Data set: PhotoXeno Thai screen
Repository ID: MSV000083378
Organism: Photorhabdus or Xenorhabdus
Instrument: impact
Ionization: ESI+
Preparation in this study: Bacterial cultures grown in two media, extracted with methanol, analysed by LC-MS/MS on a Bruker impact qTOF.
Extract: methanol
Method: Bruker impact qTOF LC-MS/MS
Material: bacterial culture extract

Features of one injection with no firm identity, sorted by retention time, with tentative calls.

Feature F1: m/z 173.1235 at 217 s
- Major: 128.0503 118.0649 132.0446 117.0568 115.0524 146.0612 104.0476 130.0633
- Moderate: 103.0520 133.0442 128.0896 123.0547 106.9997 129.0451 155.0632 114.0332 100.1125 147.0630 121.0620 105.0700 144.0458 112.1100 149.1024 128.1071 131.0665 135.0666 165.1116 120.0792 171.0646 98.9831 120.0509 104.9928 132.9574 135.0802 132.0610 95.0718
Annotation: Small ions: 100.1125 C6H14N+.

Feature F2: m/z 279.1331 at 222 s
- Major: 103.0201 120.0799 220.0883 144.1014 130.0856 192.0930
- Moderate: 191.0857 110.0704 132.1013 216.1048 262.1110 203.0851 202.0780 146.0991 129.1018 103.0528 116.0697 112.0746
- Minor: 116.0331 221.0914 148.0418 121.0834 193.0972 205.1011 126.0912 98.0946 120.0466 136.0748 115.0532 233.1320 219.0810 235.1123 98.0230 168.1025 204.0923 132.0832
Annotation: Small ions: 116.0697 C5H10NO2+, 116.0331 C4H6NO3+, 98.0946 C6H12N+.

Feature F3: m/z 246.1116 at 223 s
- Major: 120.0794 [C8H10N+] 102.0540 [C4H8NO2+] 110.0697
- Moderate: 130.0863 [C6H12NO2+] 129.1015 154.0741 96.0445 [C5H6NO+] 128.1053 145.0758 130.0641 [C9H8N+] 107.0473 [C7H7O+] 115.0195 103.0530 [C8H7+] 135.0652 150.0547 [C8H8NO2+] 129.0573 155.0439 187.0729 [C12H11O2+] 159.0621 209.1065 153.0666 98.0597 [C5H8NO+] 115.0532 [C9H7+] 165.0698 [C13H9+] 201.1040 114.0536 [C5H8NO2+] 202.0748 165.0975 170.0622 158.1004 132.0762 184.0101 116.0354 [C4H6NO3+] 182.0914 116.0699 [C5H10NO2+] 119.0590
Annotation: Tentative composition C14H16NO3+.

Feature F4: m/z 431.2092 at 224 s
- Major: 116.0697 [C5H10NO2+] 203.0662 [C7H11N2O5+]
- Moderate: 175.0714 [C6H11N2O4+] 157.0607 [C6H9N2O3+] 229.1548
- Minor: 316.1508 115.0491 [C4H7N2O2+] 197.1290 131.0808 [C5H11N2O2+] 288.1560 117.0732 270.1467 169.1339 130.0499 185.0556 201.1238 155.1176 298.1406 204.0695 129.0652 129.1018 112.0390 120.0804
Annotation: C18H31N4O8+; most likely C18H30N4O8 as [M+H]+. No structure assigned. This scan alone may not settle the call.

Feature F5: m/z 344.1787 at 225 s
- Major: 116.0699 [C5H10NO2+] 201.1235 [C9H17N2O3+]
- Moderate: 156.1014 [C8H14NO2+] 120.0800 [C8H10N+] 141.1017 [C7H13N2O+]
- Minor: 110.0704 [C5H8N3+] 181.1333 [C10H17N2O+] 117.0729 202.1268 129.1016 184.0972 183.1133 133.0603 134.0713 103.0532 229.1179 142.0853
Annotation: C15H26N3O6+; most likely C15H25N3O6 as [M+H]+. No structure assigned. Class: Carboxylic acids and derivatives.
Ranked candidates for C15H25N3O6 [M+H]+: 28% Asp-Ile-Pro, CCC(C)C(NC(=O)C(N)CC(=O)O)C(=O)N1CCCC1C(=O)O; 5% Asp-Leu-Pro, CC(C)CC(NC(=O)C(N)CC(=O)O)C(=O)N1CCCC1C(=O)O; 67% something else

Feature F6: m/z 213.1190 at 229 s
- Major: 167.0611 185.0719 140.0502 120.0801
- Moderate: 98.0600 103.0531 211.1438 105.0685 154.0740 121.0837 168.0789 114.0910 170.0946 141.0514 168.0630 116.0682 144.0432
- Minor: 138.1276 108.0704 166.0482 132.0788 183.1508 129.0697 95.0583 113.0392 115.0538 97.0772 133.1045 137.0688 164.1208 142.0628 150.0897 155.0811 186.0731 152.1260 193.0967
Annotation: Small ions: 138.1276 C9H16N+, 116.0682 C5H10NO2+, 97.0772 C5H9N2+.

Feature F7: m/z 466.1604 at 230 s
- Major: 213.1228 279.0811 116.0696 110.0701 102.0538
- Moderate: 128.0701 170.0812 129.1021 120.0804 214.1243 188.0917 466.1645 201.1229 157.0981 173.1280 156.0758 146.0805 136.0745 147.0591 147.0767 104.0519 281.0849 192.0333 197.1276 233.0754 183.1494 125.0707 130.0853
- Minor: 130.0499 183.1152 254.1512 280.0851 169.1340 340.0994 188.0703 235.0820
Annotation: Small ions: 116.0696 C5H10NO2+, 102.0538 C4H8NO2+. Ranked ion formulas (unconfirmed): C21H28N3O7S+, score 0.10.

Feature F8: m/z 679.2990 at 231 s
- Major: 116.0696 [C5H10NO2+] 213.1239 263.1394 679.3019 [C32H44N6NaO9+ (precursor)] 405.1864
- Moderate: 360.1917 229.1196 201.1236 147.0755 120.0806 [C8H10N+] 245.1289 564.2387 227.1085 102.0530 275.0717 129.1011 262.1312 173.1284 189.0890 258.1084 361.1916 206.1277 [C11H16N3O+] 183.1138 406.1884 118.0848 [C5H12NO2+] 217.1330 [C13H17N2O+] 187.1456 259.0974 264.1416 325.1877 127.0864 [C6H11N2O+] 453.2087 110.0708 [C5H8N3+] 226.1209 159.0749 136.0730
Annotation: Tentative composition C32H44N6NaO9+. This ion alone may not settle the call.

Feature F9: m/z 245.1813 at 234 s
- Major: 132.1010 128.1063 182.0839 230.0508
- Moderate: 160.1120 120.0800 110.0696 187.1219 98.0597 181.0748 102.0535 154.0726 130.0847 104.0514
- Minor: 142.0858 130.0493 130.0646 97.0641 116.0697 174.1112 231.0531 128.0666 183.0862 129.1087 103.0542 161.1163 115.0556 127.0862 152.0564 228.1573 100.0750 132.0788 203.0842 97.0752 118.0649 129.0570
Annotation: Unknown.

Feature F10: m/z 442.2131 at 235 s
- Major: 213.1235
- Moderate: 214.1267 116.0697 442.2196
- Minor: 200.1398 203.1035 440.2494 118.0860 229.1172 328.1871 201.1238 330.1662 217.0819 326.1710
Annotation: Small ions: 116.0697 C5H10NO2+. Ranked ion formulas (unconfirmed): C24H32N3O3S+, score 0.18.

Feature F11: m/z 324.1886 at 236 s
- Major: 181.1335 [C10H17N2O+]
- Moderate: 153.1379 [C9H17N2+] 116.0699 [C5H10NO2+] 182.1372 163.1232 [C10H15N2+]
- Minor: 139.0869 [C7H11N2O+] 110.0695 [C5H8N3+] 213.1231 [C10H17N2O3+] 124.1110 [C8H14N+] 129.1010 209.1286 [C11H17N2O2+] 183.1472 183.0576 164.0940 120.0788 215.1406 130.0868 128.0737 144.0449
Annotation: C16H26N3O4+; most likely C16H25N3O4 as [M+H]+. No structure assigned. This scan alone may not settle the call.

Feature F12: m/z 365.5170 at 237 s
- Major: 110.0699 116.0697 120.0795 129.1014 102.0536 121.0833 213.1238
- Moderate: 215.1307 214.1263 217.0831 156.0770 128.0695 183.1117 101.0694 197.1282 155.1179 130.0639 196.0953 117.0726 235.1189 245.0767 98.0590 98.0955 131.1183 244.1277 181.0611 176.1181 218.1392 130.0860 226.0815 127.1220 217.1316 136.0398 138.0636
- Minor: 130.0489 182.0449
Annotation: Small ions: 127.1220 C7H15N2+, 121.0833 C5H13O3+, 116.0697 C5H10NO2+, 102.0536 C4H8NO2+, 101.0694 C4H9N2O+, 98.0955 C6H12N+.

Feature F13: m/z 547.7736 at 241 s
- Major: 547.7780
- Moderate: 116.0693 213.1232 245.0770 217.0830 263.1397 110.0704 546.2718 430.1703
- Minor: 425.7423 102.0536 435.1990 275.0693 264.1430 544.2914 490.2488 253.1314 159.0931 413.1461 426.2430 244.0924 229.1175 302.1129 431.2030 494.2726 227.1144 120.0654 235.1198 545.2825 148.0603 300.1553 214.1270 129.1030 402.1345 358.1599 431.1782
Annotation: Small ions: 116.0693 C5H10NO2+, 102.0536 C4H8NO2+.

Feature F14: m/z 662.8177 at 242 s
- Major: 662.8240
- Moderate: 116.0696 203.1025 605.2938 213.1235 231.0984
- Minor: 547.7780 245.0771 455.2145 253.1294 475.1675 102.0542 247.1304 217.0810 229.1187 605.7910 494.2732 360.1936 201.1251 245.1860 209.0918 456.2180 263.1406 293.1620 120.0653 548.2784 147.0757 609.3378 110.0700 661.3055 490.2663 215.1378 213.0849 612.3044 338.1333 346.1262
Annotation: Small ions: 116.0696 C5H10NO2+, 102.0542 C4H8NO2+.

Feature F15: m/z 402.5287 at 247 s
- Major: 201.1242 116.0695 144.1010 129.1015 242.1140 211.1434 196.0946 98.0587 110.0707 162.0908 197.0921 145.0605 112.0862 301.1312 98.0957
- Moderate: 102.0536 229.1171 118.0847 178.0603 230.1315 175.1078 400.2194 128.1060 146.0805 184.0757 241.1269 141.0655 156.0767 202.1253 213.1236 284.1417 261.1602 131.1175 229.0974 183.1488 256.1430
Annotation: Small ions: 118.0847 C5H12NO2+, 116.0695 C5H10NO2+, 102.0536 C4H8NO2+, 98.0957 C6H12N+.

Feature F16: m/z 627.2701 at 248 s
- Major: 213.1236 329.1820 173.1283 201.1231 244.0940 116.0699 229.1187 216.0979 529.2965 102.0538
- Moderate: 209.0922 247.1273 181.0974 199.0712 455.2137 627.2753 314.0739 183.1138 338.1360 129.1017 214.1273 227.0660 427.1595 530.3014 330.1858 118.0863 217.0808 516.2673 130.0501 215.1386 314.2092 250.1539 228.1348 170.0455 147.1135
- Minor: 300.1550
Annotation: Neutral losses: H3PO4 to 529.2965. Small ions: 118.0863 C5H12NO2+, 116.0699 C5H10NO2+, 102.0538 C4H8NO2+.
